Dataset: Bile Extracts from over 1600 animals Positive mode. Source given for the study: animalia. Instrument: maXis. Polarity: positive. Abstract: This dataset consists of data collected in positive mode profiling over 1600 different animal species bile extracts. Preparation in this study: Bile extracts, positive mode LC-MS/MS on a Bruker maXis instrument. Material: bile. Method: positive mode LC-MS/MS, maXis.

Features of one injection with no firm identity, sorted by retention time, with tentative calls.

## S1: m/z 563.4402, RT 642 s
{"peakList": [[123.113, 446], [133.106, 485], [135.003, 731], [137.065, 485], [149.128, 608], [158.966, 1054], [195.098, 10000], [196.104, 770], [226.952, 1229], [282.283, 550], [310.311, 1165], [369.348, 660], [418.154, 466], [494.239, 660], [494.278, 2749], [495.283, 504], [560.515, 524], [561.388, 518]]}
Tentative formulas, best first: C33H59N2O5+, score 0.13. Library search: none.

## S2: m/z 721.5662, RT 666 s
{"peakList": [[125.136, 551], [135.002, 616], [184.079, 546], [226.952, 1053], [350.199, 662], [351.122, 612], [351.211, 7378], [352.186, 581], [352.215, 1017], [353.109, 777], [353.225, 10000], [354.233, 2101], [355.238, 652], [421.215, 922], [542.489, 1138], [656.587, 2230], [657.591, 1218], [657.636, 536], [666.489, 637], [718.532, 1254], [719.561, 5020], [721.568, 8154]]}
Tentative formulas, best first: C40H82O8P+, score 0.15. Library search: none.

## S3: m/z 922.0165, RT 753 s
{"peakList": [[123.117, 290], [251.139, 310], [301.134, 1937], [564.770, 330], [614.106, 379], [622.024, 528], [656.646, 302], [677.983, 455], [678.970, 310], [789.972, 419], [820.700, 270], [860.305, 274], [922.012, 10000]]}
Precursor loses C5H8O4 to 789.972. By mass alone: 123.117 C9H15+. Formula: undetermined. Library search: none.
